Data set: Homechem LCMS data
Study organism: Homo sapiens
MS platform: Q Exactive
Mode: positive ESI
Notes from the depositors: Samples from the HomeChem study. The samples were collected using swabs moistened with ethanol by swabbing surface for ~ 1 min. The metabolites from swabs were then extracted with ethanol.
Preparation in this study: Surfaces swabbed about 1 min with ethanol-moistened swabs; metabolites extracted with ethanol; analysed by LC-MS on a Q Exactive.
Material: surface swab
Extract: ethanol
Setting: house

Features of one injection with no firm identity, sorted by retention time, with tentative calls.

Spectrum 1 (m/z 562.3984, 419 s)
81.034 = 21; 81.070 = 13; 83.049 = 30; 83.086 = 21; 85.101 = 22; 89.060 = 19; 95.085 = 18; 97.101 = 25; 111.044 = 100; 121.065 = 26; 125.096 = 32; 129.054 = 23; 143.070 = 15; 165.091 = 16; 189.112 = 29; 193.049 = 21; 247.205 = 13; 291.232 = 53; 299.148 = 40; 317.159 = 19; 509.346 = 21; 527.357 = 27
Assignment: Low-mass fragments fit 143.070 C7H11O3+, 129.054 C6H9O3+, 125.096 C8H13O+, 121.065 C8H9O+, 111.044 C6H7O2+, 97.101 C7H13+, 95.085 C7H11+, 89.060 C4H9O2+, 85.101 C6H13+, 83.086 C6H11+, 83.049 C5H7O+, 81.070 C6H9+, 81.034 C5H5O+.

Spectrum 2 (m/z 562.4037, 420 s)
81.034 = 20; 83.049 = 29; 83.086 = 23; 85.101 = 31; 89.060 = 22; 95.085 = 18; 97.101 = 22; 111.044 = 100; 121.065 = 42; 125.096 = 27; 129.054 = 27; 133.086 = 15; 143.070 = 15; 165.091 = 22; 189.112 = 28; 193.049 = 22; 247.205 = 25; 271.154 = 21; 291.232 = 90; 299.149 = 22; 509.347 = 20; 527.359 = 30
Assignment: Low-mass fragments fit 143.070 C7H11O3+, 133.086 C6H13O3+, 129.054 C6H9O3+, 125.096 C8H13O+, 121.065 C8H9O+, 111.044 C6H7O2+, 97.101 C7H13+, 95.085 C7H11+, 89.060 C4H9O2+, 85.101 C6H13+, 83.086 C6H11+, 83.049 C5H7O+, 81.034 C5H5O+.

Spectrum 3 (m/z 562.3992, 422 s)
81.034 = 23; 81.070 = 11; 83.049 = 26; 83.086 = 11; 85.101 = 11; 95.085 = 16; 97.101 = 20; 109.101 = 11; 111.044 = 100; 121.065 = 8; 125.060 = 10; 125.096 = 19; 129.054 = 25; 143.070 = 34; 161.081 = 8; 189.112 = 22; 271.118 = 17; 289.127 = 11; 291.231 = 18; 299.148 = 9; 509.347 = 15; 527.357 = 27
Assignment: Low-mass fragments fit 143.070 C7H11O3+, 129.054 C6H9O3+, 125.096 C8H13O+, 125.060 C7H9O2+, 121.065 C8H9O+, 111.044 C6H7O2+, 109.101 C8H13+, 97.101 C7H13+, 95.085 C7H11+, 85.101 C6H13+, 83.086 C6H11+, 83.049 C5H7O+, 81.070 C6H9+, 81.034 C5H5O+.

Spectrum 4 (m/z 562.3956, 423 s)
81.034 = 24 C5H5O+; 81.070 = 13 C6H9+; 83.049 = 26 C5H7O+; 83.086 = 12 C6H11+; 85.101 = 9 C6H13+; 95.085 = 16 C7H11+; 97.065 = 9 C6H9O+; 97.101 = 11 C7H13+; 109.101 = 9 C8H13+; 111.044 = 100 C6H7O2+; 125.060 = 12 C7H9O2+; 125.096 = 10 C8H13O+; 129.054 = 32 C6H9O3+; 143.070 = 52 C7H11O3+; 161.081 = 14 C7H13O4+; 189.112 = 11 C9H17O4+; 271.117 = 25 C13H19O6+; 289.128 = 16 C13H21O7+; 299.148 = 9 C15H23O6+; 385.295 = 15 C22H41O5+ (loss of C7H15NO4); 509.345 = 10 C29H49O7+ (loss of 2 H2O + NH3); 527.357 = 37 C29H51O8+ (loss of H2O + NH3)
Assignment: C29H56NO9+; most likely C29H52O9 as [M+NH4]+. No structure assigned. Confidence 0.82.

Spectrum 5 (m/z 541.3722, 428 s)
81.034 = 9 C5H5O+; 81.070 = 15 C6H9+; 83.049 = 26 C5H7O+; 83.086 = 33 C6H11+; 85.101 = 7 C6H13+; 89.060 = 5; 93.033 = 5 C6H5O+; 93.070 = 6 C7H9+; 95.085 = 20 C7H11+; 97.101 = 12 C7H13+; 107.085 = 7 C8H11+; 109.101 = 9 C8H13+; 111.044 = 100 C6H7O2+; 111.080 = 16 C7H11O+; 125.096 = 12 C8H13O+; 157.086 = 7 C8H13O3+; 175.096 = 17 C8H15O4+; 189.112 = 6 C9H17O4+; 285.133 = 6 C14H21O6+; 391.299 = 5 C28H39O+ (loss of C2H14O7); 523.363 = 5 C30H51O7+ (loss of H2O); 541.368 = 15 precursor
Assignment: Ion formula probably C30H53O8+. Another ion of the same compound would help confirm this. Confidence 0.68.

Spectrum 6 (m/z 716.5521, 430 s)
83.086 = 3; 85.101 = 17 C6H13+; 87.044 = 10 C4H7O2+; 89.060 = 100 C4H9O2+; 97.101 = 5 C7H13+; 117.091 = 7 C6H13O2+; 133.086 = 43 C6H13O3+; 177.112 = 14 C8H17O4+; 285.279 = 4 C18H37O2+; 699.523 = 4; 716.558 = 3 precursor
Assignment: [M+NH4]+ of C36H74O12; a weak lead is CCCCCCCCCCCCCCOCCOCCOCCOCCOCCOCCOCCOCCOCCOCCOCCO or something close to it. Likely class: Organooxygen compounds. Confidence 0.69.
Possible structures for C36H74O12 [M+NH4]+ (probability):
CCCCCCCCCCCCCCOCCOCCOCCOCCOCCOCCOCCOCCOCCOCCOCCO (0.69)
none of these (0.31)

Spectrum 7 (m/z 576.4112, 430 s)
81.034 = 24 C5H5O+; 81.070 = 10 C6H9+; 83.049 = 26 C5H7O+; 83.086 = 39 C6H11+; 85.101 = 9 C6H13+; 95.085 = 18 C7H11+; 97.101 = 8 C7H13+; 109.101 = 10 C8H13+; 111.044 = 100 C6H7O2+; 111.080 = 18 C7H11O+; 129.054 = 22 C6H9O3+; 139.075 = 6 C8H11O2+; 157.086 = 13 C8H13O3+; 175.096 = 37 C8H15O4+; 189.112 = 5 C9H17O4+; 239.237 = 8 C16H31O+; 285.133 = 37 C14H21O6+; 299.148 = 6 C15H23O6+; 303.143 = 17 C14H23O7+; 385.294 = 10 C22H41O5+ (loss of C8H17NO4); 523.362 = 11 C30H51O7+ (loss of 2 H2O + NH3); 541.373 = 29 C30H53O8+ (loss of H2O + NH3)
Assignment: [M+NH4]+ of C30H54O9; a weak lead is CCCCCCCCCCCCCCCCCC(=O)OC(CO)C1OCC(O)C1OC(=O)CCCCC(=O)O or something close to it. Confidence 0.50.

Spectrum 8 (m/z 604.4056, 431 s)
79.054 = 9 C6H7+; 81.070 = 10 C6H9+; 83.086 = 17 C6H11+; 93.070 = 11 C7H9+; 95.086 = 8 C7H11+; 97.101 = 67 C7H13+; 107.085 = 32 C8H11+; 109.101 = 16 C8H13+; 125.096 = 100 C8H13O+; 127.112 = 26 C8H15O+; 135.080 = 21 C9H11O+; 139.076 = 10 C8H11O2+; 153.091 = 21 C9H13O2+; 171.101 = 16 C9H15O3+; 189.112 = 45 C9H17O4+; 217.143 = 33 C11H21O4+; 227.128 = 80 C12H19O4+; 371.243 = 43 C20H35O6+; 397.218 = 9; 399.274 = 54 C22H39O6+; 443.264 = 42 C23H39O8+ (loss of C8H19NO2); 569.367 = 26 C31H53O9+ (loss of H2O + NH3)
Assignment: C31H58NO10+; most likely C31H54O10 as [M+NH4]+. No structure assigned. Confidence 0.81.

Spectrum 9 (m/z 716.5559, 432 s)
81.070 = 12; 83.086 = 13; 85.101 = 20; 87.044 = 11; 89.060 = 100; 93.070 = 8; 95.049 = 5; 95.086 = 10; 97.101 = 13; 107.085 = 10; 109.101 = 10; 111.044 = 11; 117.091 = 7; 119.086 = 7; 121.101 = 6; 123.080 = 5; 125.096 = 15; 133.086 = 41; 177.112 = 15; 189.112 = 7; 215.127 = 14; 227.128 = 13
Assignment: Low-mass fragments fit 133.086 C6H13O3+, 125.096 C8H13O+, 121.101 C9H13+, 119.086 C9H11+, 117.091 C6H13O2+, 111.044 C6H7O2+, 109.101 C8H13+, 107.085 C8H11+, 97.101 C7H13+, 95.086 C7H11+, 95.049 C6H7O+, 93.070 C7H9+, 89.060 C4H9O2+, 87.044 C4H7O2+, 85.101 C6H13+, 83.086 C6H11+, 81.070 C6H9+.

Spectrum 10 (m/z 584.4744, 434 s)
83.086 = 4; 85.101 = 17 C6H13+; 87.044 = 5 C4H7O2+; 89.060 = 100 C4H9O2+; 97.101 = 5 C7H13+; 117.091 = 5 C6H13O2+; 133.086 = 47 C6H13O3+; 177.112 = 15 C8H17O4+; 285.279 = 7 C18H37O2+; 329.304 = 3; 371.227 = 5 C16H35O9+; 567.446 = 10 C30H63O9+ (loss of NH3)
Assignment: [M+NH4]+ of C30H62O9; a weak lead is CCCCCCCCCCCCCCOCCOCCOCCOCCOCCOCCOCCOCCO or something close to it. Likely class: Organooxygen compounds. Confidence 0.65.
Possible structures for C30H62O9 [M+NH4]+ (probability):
CCCCCCCCCCCCCCOCCOCCOCCOCCOCCOCCOCCOCCO (0.65)
none of these (0.35)

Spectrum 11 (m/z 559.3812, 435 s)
81.034 = 24 C5H5O+; 81.070 = 10 C6H9+; 83.049 = 28 C5H7O+; 83.086 = 50 C6H11+; 85.101 = 8 C6H13+; 93.070 = 5 C7H9+; 95.085 = 18 C7H11+; 97.101 = 5 C7H13+; 109.101 = 7 C8H13+; 111.044 = 100 C6H7O2+; 111.080 = 24 C7H11O+; 129.054 = 21 C6H9O3+; 129.091 = 6 C7H13O2+; 139.075 = 7 C8H11O2+; 157.086 = 15 C8H13O3+; 175.096 = 41 C8H15O4+; 239.237 = 5 C16H31O+; 285.133 = 27 C14H21O6+; 303.144 = 8 C14H23O7+; 385.296 = 5 C22H41O5+ (loss of C8H14O4); 523.363 = 7 C30H51O7+ (loss of 2 H2O); 541.374 = 8 C30H53O8+ (loss of H2O)
Assignment: C30H55O9+; most likely C30H54O9 as [M+H]+. No structure assigned. Confidence 0.79.

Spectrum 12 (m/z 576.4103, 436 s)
81.034 = 22 C5H5O+; 81.070 = 9 C6H9+; 83.049 = 22 C5H7O+; 83.086 = 46 C6H11+; 85.101 = 7 C6H13+; 95.049 = 4 C6H7O+; 95.085 = 14 C7H11+; 109.101 = 7 C8H13+; 111.044 = 100 C6H7O2+; 111.080 = 22 C7H11O+; 123.117 = 4; 129.054 = 21 C6H9O3+; 129.091 = 5 C7H13O2+; 139.075 = 9 C8H11O2+; 157.086 = 20 C8H13O3+; 175.096 = 41 C8H15O4+; 239.237 = 6 C16H31O+; 285.133 = 46 C14H21O6+; 303.143 = 17 C14H23O7+; 385.294 = 12 C22H41O5+ (loss of C8H17NO4); 523.362 = 18 C30H51O7+ (loss of 2 H2O + NH3); 541.373 = 33 C30H53O8+ (loss of H2O + NH3)
Assignment: [M+NH4]+ of C30H54O9; a weak lead is CCCCCCCCCCCCCCCCCC(=O)OC(CO)C1OCC(O)C1OC(=O)CCCCC(=O)O or something close to it. Confidence 0.50.

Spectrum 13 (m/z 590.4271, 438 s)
81.034 = 23 C5H5O+; 81.070 = 10 C6H9+; 83.049 = 28 C5H7O+; 83.086 = 15 C6H11+; 85.101 = 8 C6H13+; 95.085 = 13 C7H11+; 97.101 = 33 C7H13+; 107.085 = 8 C8H11+; 109.101 = 9 C8H13+; 111.044 = 100 C6H7O2+; 125.096 = 40 C8H13O+; 129.054 = 23 C6H9O3+; 153.091 = 5 C9H13O2+; 171.101 = 9 C9H15O3+; 189.112 = 40 C9H17O4+; 239.237 = 4 C16H31O+; 263.128 = 5 C15H19O4+; 299.149 = 38 C15H23O6+; 317.159 = 12 C15H25O7+; 385.294 = 10 C22H41O5+; 537.377 = 9 C31H53O7+ (loss of 2 H2O + NH3); 555.389 = 20 C31H55O8+ (loss of H2O + NH3)
Assignment: C31H60NO9+; most likely C31H56O9 as [M+NH4]+. No structure assigned. Confidence 0.82.

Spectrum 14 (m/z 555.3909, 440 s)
79.054 = 4 C6H7+; 81.034 = 17 C5H5O+; 81.070 = 12 C6H9+; 83.049 = 24 C5H7O+; 83.086 = 13 C6H11+; 85.101 = 8 C6H13+; 95.049 = 4 C6H7O+; 95.085 = 15 C7H11+; 97.101 = 25 C7H13+; 107.085 = 7 C8H11+; 109.101 = 9 C8H13+; 111.044 = 100 C6H7O2+; 125.096 = 25 C8H13O+; 153.091 = 4; 171.101 = 4; 189.112 = 22 C9H17O4+; 239.237 = 4; 263.127 = 5 C15H19O4+; 299.149 = 12 C15H23O6+; 537.380 = 4; 555.391 = 10 precursor
Assignment: Ion formula probably C31H55O8+. Another ion of the same compound would help confirm this. Confidence 0.82.

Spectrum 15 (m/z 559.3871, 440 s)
81.034 = 17 C5H5O+; 81.070 = 12 C6H9+; 83.049 = 36 C5H7O+; 83.086 = 52 C6H11+; 85.101 = 9 C6H13+; 93.070 = 7 C7H9+; 95.085 = 20 C7H11+; 97.101 = 6 C7H13+; 109.101 = 10 C8H13+; 111.044 = 100 C6H7O2+; 111.080 = 26 C7H11O+; 123.117 = 6 C9H15+; 129.054 = 20 C6H9O3+; 129.091 = 6 C7H13O2+; 139.075 = 7 C8H11O2+; 157.086 = 18 C8H13O3+; 175.096 = 43 C8H15O4+; 285.133 = 26 C14H21O6+; 303.143 = 8 C14H23O7+; 385.294 = 7 C22H41O5+ (loss of C8H14O4); 523.360 = 7; 541.373 = 8 C30H53O8+ (loss of H2O)
Assignment: C30H55O9+; most likely C30H54O9 as [M+H]+. No structure assigned. Confidence 0.79.

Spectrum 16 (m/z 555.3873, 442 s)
79.054 = 4 C6H7+; 81.034 = 18 C5H5O+; 81.070 = 12 C6H9+; 83.049 = 24 C5H7O+; 83.086 = 15 C6H11+; 85.101 = 7 C6H13+; 95.049 = 7 C6H7O+; 95.085 = 15 C7H11+; 97.101 = 33 C7H13+; 107.085 = 9 C8H11+; 109.101 = 8 C8H13+; 111.044 = 100 C6H7O2+; 125.096 = 34 C8H13O+; 135.080 = 4; 153.091 = 3; 171.102 = 4 C9H15O3+; 189.112 = 25 C9H17O4+; 243.123 = 5 C12H19O5+; 263.128 = 6 C15H19O4+; 299.148 = 13 C15H23O6+; 537.378 = 5 C31H53O7+ (loss of H2O); 555.393 = 11 precursor
Assignment: Ion formula probably C31H55O8+. Another ion of the same compound would help confirm this. Confidence 0.68.

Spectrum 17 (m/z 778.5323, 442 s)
81.033 = 10 C5H5O+; 81.070 = 17 C6H9+; 83.049 = 19 C5H7O+; 83.086 = 19 C6H11+; 89.060 = 19 C4H9O2+; 93.070 = 12 C7H9+; 95.085 = 15 C7H11+; 97.101 = 28 C7H13+; 105.070 = 11 C8H9+; 107.086 = 12 C8H11+; 111.044 = 100 C6H7O2+; 111.081 = 9 C7H11O+; 121.101 = 14 C9H13+; 125.096 = 35 C8H13O+; 133.086 = 9 C6H13O3+; 135.080 = 9 C9H11O+; 149.096 = 11 C10H13O+; 151.111 = 9 C10H15O+; 153.091 = 16 C9H13O2+; 189.112 = 35 C9H17O4+; 299.149 = 17 C15H23O6+; 469.242 = 23
Assignment: C40H76NO13+; most likely C40H72O13 as [M+NH4]+. No structure assigned. Confidence 0.78.

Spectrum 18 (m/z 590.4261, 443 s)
81.034 = 25 C5H5O+; 81.070 = 11 C6H9+; 83.049 = 28 C5H7O+; 83.086 = 13 C6H11+; 85.101 = 6 C6H13+; 95.049 = 6 C6H7O+; 95.085 = 13 C7H11+; 97.101 = 34 C7H13+; 107.085 = 9 C8H11+; 109.101 = 9 C8H13+; 111.044 = 100 C6H7O2+; 125.096 = 38 C8H13O+; 129.054 = 26 C6H9O3+; 153.091 = 4 C9H13O2+; 171.101 = 8 C9H15O3+; 189.112 = 36 C9H17O4+; 239.237 = 6 C16H31O+; 299.149 = 46 C15H23O6+; 317.159 = 14 C15H25O7+; 385.294 = 19 C22H41O5+; 537.377 = 12 C31H53O7+ (loss of 2 H2O + NH3); 555.388 = 30 C31H55O8+ (loss of H2O + NH3)
Assignment: C31H60NO9+; most likely C31H56O9 as [M+NH4]+. No structure assigned. Confidence 0.82.

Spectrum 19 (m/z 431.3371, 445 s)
81.034 = 33 C5H5O+; 81.070 = 25 C6H9+; 83.049 = 51 C5H7O+; 83.086 = 12 C6H11+; 85.028 = 22 C4H5O2+; 85.101 = 17 C6H13+; 87.044 = 5 C4H7O2+; 93.070 = 3; 95.085 = 35 C7H11+; 97.101 = 13 C7H13+; 99.044 = 19 C5H7O2+; 103.039 = 4; 107.085 = 3; 109.101 = 18 C8H13+; 111.044 = 36 C6H7O2+; 111.117 = 5 C8H15+; 123.117 = 8 C9H15+; 129.054 = 100 C6H9O3+; 137.132 = 4; 147.065 = 21 C6H11O4+; 267.268 = 5 C18H35O+ (loss of C6H12O5); 413.326 = 37 C24H45O5+ (loss of H2O)
Assignment: Ion formula probably C24H47O6+. Another ion of the same compound would help confirm this. Confidence 0.89.

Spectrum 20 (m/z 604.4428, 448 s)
81.034 = 22 C5H5O+; 81.070 = 18 C6H9+; 83.049 = 31 C5H7O+; 83.086 = 10 C6H11+; 85.101 = 7 C6H13+; 93.070 = 9 C7H9+; 95.049 = 6 C6H7O+; 95.085 = 18 C7H11+; 97.065 = 6 C6H9O+; 97.101 = 12 C7H13+; 109.101 = 9 C8H13+; 111.044 = 100 C6H7O2+; 121.101 = 24 C9H13+; 129.054 = 22 C6H9O3+; 139.112 = 32 C9H15O+; 203.127 = 33 C10H19O4+; 313.164 = 38 C16H25O6+; 313.273 = 6 C19H37O3+; 331.175 = 10 C16H27O7+; 441.321 = 9 C25H45O6+ (loss of C7H17NO3); 551.393 = 11 C32H55O7+ (loss of 2 H2O + NH3); 569.404 = 22 C32H57O8+ (loss of H2O + NH3)
Assignment: C32H62NO9+; most likely C32H58O9 as [M+NH4]+. No structure assigned. Confidence 0.78.

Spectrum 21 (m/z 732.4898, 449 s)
79.054 = 6 C6H7+; 81.070 = 9 C6H9+; 83.049 = 15 C5H7O+; 83.085 = 23 C6H11+; 89.060 = 6 C4H9O2+; 93.070 = 7 C7H9+; 95.049 = 9 C6H7O+; 95.086 = 13 C7H11+; 97.101 = 16 C7H13+; 107.085 = 9 C8H11+; 109.101 = 7 C8H13+; 111.044 = 100 C6H7O2+; 111.081 = 11 C7H11O+; 125.096 = 20 C8H13O+; 143.070 = 8 C7H11O3+; 157.086 = 7 C8H13O3+; 175.096 = 13 C8H15O4+; 189.112 = 15 C9H17O4+; 441.212 = 14; 469.244 = 7; 679.434 = 8; 697.454 = 8 C38H65O11+ (loss of H2O + NH3)
Assignment: C38H70NO12+; most likely C38H66O12 as [M+NH4]+. No structure assigned. Confidence 0.77.

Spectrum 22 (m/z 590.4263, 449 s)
81.034 = 10 C5H5O+; 81.070 = 8 C6H9+; 83.049 = 30 C5H7O+; 83.086 = 15 C6H11+; 85.028 = 6 C4H5O2+; 85.101 = 6 C6H13+; 93.033 = 5 C6H5O+; 95.085 = 11 C7H11+; 97.101 = 32 C7H13+; 107.085 = 9 C8H11+; 109.101 = 8 C8H13+; 111.044 = 100 C6H7O2+; 125.096 = 39 C8H13O+; 129.054 = 34 C6H9O3+; 171.102 = 9 C9H15O3+; 189.112 = 37 C9H17O4+; 263.128 = 6 C15H19O4+; 299.149 = 40 C15H23O6+; 317.159 = 9 C15H25O7+; 385.294 = 15 C22H41O5+; 537.378 = 14 C31H53O7+ (loss of 2 H2O + NH3); 555.388 = 18 C31H55O8+ (loss of H2O + NH3)
Assignment: C31H60NO9+; most likely C31H56O9 as [M+NH4]+. No structure assigned. Confidence 0.82.
